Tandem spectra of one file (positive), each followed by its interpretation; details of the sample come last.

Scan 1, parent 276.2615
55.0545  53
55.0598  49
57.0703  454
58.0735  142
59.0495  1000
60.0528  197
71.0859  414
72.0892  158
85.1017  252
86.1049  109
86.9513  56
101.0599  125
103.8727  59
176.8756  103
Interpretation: C16H35O3+; most likely C16H34O3 as [M+H]+. No structure assigned. The selected precursor is its M+1 isotope peak. Estimated probability 0.92. Retention 6.9 min. CE 35.

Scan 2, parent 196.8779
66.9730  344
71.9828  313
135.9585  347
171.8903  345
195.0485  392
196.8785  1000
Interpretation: Reads as inorganic or metal-containing ion. Estimated probability 0.65. Retention 6.9 min. CE 35.

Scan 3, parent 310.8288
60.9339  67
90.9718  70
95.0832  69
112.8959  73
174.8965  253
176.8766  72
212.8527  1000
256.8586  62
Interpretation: Reads as inorganic or metal-containing ion. This scan alone may not settle the call. Estimated probability 0.78. Retention 6.9 min. CE 35.

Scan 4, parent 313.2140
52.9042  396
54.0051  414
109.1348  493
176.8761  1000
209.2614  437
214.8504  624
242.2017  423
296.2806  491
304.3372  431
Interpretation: Composition C16H34KO3+; not identified further. Another ion of the same compound would help confirm this. Much of the strong signal is not assigned to this ion. Retention 6.9 min. CE 35.

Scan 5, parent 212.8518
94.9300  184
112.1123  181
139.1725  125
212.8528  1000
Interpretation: Reads as inorganic or metal-containing ion. This scan alone may not settle the call. Estimated probability 0.78. Retention 6.9 min. CE 35.

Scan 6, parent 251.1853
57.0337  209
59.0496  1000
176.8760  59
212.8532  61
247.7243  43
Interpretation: Tentatively Tetrapropylene glycol, CC(O)COC(C)COC(C)COC(C)CO (C12H26O5, [M+H]+). Likely class: Organooxygen compounds. Estimated probability 0.53. Retention 6.9 min. CE 35.
Assigned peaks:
  59.0496 C3H7O+
  57.0337 C3H5O+
Possible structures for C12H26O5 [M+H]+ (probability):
  53% Tetrapropylene glycol, CC(O)COC(C)COC(C)COC(C)CO
  6% CC(O)COC(C)COCC(C)OCC(C)O
  5% 1-[2-[2-(2-hydroxypropoxy)propoxy]propoxy]propan-2-ol, CC(O)COCC(C)OCC(C)OCC(C)O
  5% CC(O)COCC(C)OC(C)COCC(C)O
  5% 3-[3-[3-(3-hydroxypropoxy)propoxy]propoxy]propan-1-ol, OCCCOCCCOCCCOCCCO
  26% other

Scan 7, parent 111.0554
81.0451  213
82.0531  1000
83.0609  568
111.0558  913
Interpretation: [M+H]+ of C5H6N2O, probably Imidazole-4-acetaldehyde, O=CCc1c[nH]cn1. Likely class: Azoles. Estimated probability 0.82. Retention 6.9 min. CE 35.
Assigned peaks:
  111.0558 precursor
  83.0609 C4H7N2+ loss of CO
  81.0451 C4H5N2+ loss of CH2O
Possible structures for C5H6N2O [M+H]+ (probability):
  82% Imidazole-4-acetaldehyde, O=CCc1c[nH]cn1
  18% other

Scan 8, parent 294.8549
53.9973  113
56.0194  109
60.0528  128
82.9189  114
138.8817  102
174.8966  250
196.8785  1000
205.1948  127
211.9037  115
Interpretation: Reads as inorganic or metal-containing ion. Estimated probability 0.65. Retention 6.9 min. CE 35.

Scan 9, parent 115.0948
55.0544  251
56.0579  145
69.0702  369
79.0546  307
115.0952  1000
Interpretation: Composition C6H12NO+; not identified further. The selected precursor is its M+1 isotope peak. Estimated probability 0.97. The spectrum may be mixed. Retention 6.9 min. CE 35.

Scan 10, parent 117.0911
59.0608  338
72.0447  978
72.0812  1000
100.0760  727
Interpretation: C6H13O2+; most likely C6H12O2 as [M+H]+. No structure assigned. Much of the strong signal is not assigned to this ion. Retention 6.9 min. CE 35.

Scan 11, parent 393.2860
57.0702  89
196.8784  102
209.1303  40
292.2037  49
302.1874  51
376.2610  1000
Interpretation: [M+NH4]+ of C21H33N3O3; a weak lead is CC(C)(C)C(=O)Nc1cc(NC(=O)C(C)(C)C)cc(NC(=O)C(C)(C)C)c1 or something close to it. Likely class: Benzene and substituted derivatives. Estimated probability 0.50. Retention 6.9 min. CE 35.
Assigned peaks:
  376.2610 C21H34N3O3+ loss of NH3
  292.2037 C16H26N3O2+
  209.1303 C11H17N2O2+
  57.0702 C4H9+
Possible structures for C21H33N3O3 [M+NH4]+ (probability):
  36% CC(C)(C)C(=O)Nc1cc(NC(=O)C(C)(C)C)cc(NC(=O)C(C)(C)C)c1
  64% other

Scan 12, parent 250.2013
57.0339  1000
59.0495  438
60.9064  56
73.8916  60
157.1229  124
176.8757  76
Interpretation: Ion formula probably C12H28NO4+. Estimated probability 0.67. Retention 6.9 min. CE 35.
Assigned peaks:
  157.1229 C9H17O2+ loss of C3H11NO2
  59.0495 C3H7O+
  57.0339 C3H5O+
Possible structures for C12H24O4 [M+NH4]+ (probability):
  31% C=CCOCC(C)OCC(C)OCC(C)O
  5% 2-[2-(2-prop-2-enoxypropoxy)propoxy]propan-1-ol, C=CCOC(C)COC(C)COC(C)CO
  64% other

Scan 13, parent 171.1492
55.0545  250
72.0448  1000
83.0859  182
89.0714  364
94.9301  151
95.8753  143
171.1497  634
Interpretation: Tentatively 3-Cyclohexyl-1,1-dimethylurea, CN(C)C(=O)NC1CCCCC1 (C9H18N2O, [M+H]+). Estimated probability 0.60. Retention 6.9 min. CE 35.
Assigned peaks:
  171.1497 precursor
  89.0714 C3H9N2O+ loss of C6H10
  83.0859 C6H11+ loss of C3H8N2O
  72.0448 C3H6NO+ loss of C6H13N
  55.0545 C4H7+
Possible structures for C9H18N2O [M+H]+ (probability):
  60% 3-Cyclohexyl-1,1-dimethylurea, CN(C)C(=O)NC1CCCCC1
  5% N,N,4,4,6-pentamethyl-5,6-dihydro-1,3-oxazin-2-amine, CC1CC(C)(C)N=C(N(C)C)O1
  35% other

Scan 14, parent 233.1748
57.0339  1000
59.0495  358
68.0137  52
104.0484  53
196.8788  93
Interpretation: Ion formula probably C12H25O4+. Estimated probability 0.86. Retention 6.9 min. CE 35.
Assigned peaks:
  59.0495 C3H7O+
  57.0339 C3H5O+

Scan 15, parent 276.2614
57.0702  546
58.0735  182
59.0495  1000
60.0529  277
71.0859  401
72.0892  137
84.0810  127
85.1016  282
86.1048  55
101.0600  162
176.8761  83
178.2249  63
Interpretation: Unassigned. Retention 6.9 min. CE 35.

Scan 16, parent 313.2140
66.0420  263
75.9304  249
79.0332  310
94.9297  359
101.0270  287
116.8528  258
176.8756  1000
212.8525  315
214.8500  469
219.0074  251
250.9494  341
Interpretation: Composition C16H34KO3+; not identified further. Another ion of the same compound would help confirm this. Much of the strong signal is not assigned to this ion. Retention 7.0 min. CE 35.

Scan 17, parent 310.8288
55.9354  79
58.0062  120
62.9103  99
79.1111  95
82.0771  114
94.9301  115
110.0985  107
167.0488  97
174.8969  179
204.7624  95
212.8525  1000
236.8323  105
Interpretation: Reads as inorganic or metal-containing ion. Estimated probability 0.65. Retention 7.0 min. CE 35.

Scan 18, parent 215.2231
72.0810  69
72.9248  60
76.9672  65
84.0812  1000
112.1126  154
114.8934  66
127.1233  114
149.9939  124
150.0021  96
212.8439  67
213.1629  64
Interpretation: Ion formula probably C11H27N4+. Estimated probability 0.54. Retention 7.0 min. CE 35.
Assigned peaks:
  127.1233 C7H15N2+ loss of C4H12N2
  112.1126 C7H14N+
  84.0812 C5H10N+
  72.0810 C4H10N+
Possible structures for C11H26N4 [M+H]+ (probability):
  15% 1,4,8,12-tetrazacyclopentadecane, C1CNCCCNCCNCCCNC1
  5% 1,4,7,11-tetrazacyclopentadecane, C1CCNCCNCCNCCCNC1
  80% other

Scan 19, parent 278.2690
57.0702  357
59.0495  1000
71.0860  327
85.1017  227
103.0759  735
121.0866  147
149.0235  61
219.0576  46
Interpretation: [M+NH4]+ of C15H32O3; a weak lead is 1-[2-(2-methoxyethoxy)ethoxy]decane, CCCCCCCCCCOCCOCCOC or something close to it. Likely class: Organooxygen compounds. Estimated probability 0.52. Retention 7.0 min. CE 35.
Assigned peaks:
  121.0866 C5H13O3+
  103.0759 C5H11O2+
  85.1017 C6H13+
  71.0860 C5H11+
  59.0495 C3H7O+
  57.0702 C4H9+
Possible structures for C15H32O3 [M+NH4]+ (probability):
  52% 1-[2-(2-methoxyethoxy)ethoxy]decane, CCCCCCCCCCOCCOCCOC
  4% 2-(1-decoxypropan-2-yloxy)ethanol, CCCCCCCCCCOCC(C)OCCO
  44% other

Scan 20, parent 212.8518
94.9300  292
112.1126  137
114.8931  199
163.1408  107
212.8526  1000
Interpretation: Reads as inorganic or metal-containing ion. This scan alone may not settle the call. Estimated probability 0.78. Retention 7.0 min. CE 35.

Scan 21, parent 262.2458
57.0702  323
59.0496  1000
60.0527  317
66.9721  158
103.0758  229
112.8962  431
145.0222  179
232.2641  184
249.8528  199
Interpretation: [M+H]+ of C15H32O3; a weak lead is 1-[2-(2-methoxyethoxy)ethoxy]decane, CCCCCCCCCCOCCOCCOC or something close to it. Likely class: Organooxygen compounds. The selected precursor is its M+1 isotope peak. Estimated probability 0.57. Retention 7.0 min. CE 35.

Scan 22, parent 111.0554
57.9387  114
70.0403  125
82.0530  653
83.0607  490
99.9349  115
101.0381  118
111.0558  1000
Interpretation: C5H7N2O+; most likely C5H6N2O as [M+H]+. No structure assigned. Likely class: Azoles. Estimated probability 0.74. Retention 7.0 min. CE 35.
Assigned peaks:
  111.0558 precursor
  83.0607 C4H7N2+ loss of CO
Possible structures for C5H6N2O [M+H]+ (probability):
  49% Imidazole-4-acetaldehyde, O=CCc1c[nH]cn1
  3% 4H-pyridazine-1-carbaldehyde, O=CN1C=CCC=N1
  3% 4-methyl-2H-imidazole-2-carbaldehyde, CC1=NC(C=O)N=C1
  45% other

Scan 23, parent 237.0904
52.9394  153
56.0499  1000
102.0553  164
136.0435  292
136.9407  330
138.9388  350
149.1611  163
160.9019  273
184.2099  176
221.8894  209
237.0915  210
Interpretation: Composition C8H17N2O4S+; not identified further. This scan alone may not settle the call. Retention 7.0 min. CE 35.

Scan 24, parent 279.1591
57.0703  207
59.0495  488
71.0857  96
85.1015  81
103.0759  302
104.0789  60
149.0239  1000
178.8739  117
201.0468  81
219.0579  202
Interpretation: C16H23O4+; most likely C16H22O4 as [M+H]+. No structure assigned. Likely class: Benzene and substituted derivatives. Estimated probability 0.80. The spectrum may be mixed. Retention 7.0 min. CE 35.
Assigned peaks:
  149.0239 C8H5O3+
  103.0759 C5H11O2+
  85.1015 C6H13+
  71.0857 C5H11+
  59.0495 C3H7O+
  57.0703 C4H9+
Possible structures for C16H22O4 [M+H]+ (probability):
  16% Octyl hydrogen phthalate, CCCCCCCCOC(=O)c1ccccc1C(=O)O
  8% Diisobutyl phthalate, CC(C)COC(=O)c1ccccc1C(=O)OCC(C)C
  6% Dibutyl phthalate, CCCCOC(=O)c1ccccc1C(=O)OCCCC
  70% other

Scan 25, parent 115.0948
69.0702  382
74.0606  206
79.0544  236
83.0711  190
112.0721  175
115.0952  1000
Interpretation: Composition C6H12NO+; not identified further. The selected precursor is its M+1 isotope peak. Estimated probability 0.98. The spectrum may be mixed. Retention 7.0 min. CE 35.

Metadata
Sample origin: Vibrio cholerae
Mass spectrometer: Thermo Fusion Orbitrap
Study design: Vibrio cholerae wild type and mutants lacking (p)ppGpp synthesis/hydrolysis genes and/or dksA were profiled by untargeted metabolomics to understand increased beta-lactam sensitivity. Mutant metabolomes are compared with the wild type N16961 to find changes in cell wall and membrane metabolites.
Method: hilic pos
Strain: N16961 background
Material: bacterial cells
This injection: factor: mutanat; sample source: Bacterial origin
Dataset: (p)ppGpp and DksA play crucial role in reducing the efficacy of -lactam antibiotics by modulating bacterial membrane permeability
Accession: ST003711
